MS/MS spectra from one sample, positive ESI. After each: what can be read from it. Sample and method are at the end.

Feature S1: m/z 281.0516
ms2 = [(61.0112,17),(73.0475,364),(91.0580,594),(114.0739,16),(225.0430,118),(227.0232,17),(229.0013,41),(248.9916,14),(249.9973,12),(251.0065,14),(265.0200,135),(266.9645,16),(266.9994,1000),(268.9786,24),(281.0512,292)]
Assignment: Likely siloxane background ion. Estimated probability 0.95. RT = 16.2 min

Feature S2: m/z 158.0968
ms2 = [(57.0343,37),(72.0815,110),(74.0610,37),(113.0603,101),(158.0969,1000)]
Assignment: Tentative composition C11H12N+. Possibly formed in the source. RT = 16.4 min

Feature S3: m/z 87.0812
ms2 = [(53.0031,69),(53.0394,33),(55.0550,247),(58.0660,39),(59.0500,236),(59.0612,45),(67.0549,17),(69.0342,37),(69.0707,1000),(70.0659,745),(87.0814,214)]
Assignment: Precursor loses H2O to 69.0707, C2H4 to 59.0500, CH4O to 55.0550. No confident formula. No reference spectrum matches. RT = 16.4 min

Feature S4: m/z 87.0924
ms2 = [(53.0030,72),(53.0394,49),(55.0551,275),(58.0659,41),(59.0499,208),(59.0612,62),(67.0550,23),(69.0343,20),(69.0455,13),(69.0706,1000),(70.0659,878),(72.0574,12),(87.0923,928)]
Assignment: C4H11N2+; most likely C4H10N2 as [M+H]+. No structure assigned. RT = 16.5 min

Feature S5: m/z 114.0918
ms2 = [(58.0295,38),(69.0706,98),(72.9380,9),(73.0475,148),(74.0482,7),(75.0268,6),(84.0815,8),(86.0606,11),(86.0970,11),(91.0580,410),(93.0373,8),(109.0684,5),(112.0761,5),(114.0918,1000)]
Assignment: The ion is C6H12NO+. RT = 16.5 min

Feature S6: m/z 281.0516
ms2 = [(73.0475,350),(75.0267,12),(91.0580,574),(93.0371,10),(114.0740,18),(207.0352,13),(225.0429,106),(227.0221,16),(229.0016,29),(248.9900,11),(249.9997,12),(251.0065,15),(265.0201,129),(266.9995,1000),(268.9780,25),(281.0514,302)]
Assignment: Likely siloxane background ion. Estimated probability 0.95. RT = 16.6 min

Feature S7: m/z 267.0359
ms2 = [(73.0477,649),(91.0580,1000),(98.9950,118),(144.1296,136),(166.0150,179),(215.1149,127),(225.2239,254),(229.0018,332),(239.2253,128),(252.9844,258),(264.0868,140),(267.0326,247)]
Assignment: Likely metal adduct ion. A better scan would help confirm this. Estimated probability 0.86. RT = 16.6 min

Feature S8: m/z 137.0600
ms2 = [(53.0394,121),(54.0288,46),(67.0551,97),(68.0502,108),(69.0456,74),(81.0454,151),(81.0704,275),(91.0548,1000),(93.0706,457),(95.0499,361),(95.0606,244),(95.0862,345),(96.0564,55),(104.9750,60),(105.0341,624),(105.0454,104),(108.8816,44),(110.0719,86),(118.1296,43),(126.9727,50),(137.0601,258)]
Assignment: Tentatively Methyl benzoate, COC(=O)c1ccccc1 (C8H8O2, [M+H]+). Class: Benzene and substituted derivatives. Estimated probability 0.64. RT = 16.6 min.
Assigned peaks: 53.0394 = C4H5+ loss of C4H4O2; 67.0551 = C5H7+ loss of C3H2O2; 81.0704 = C6H9+ loss of C2O2; 91.0548 = C7H7+ loss of CH2O2; 93.0706 = C7H9+ loss of CO2; 95.0499 = C6H7O+ loss of C2H2O; 105.0341 = C7H5O+ loss of CH4O; 137.0601 = C8H9O2+ precursor
Possible structures for C8H8O2 [M+H]+ (probability): Methyl benzoate, COC(=O)c1ccccc1 (0.64); not listed (0.36)

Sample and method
Organism or sample type: Escherichia coli
Mass spectrometer: Q Exactive HF
Study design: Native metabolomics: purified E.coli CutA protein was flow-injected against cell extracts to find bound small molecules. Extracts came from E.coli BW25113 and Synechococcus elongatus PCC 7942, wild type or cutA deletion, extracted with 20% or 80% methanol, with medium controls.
Sample: treatment: CutA protein flow injection; genotype: cutA knockout; extract: 80% methanol
Dataset: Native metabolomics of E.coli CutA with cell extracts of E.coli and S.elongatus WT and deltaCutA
Tags: CutA, native metabolomics
Accession: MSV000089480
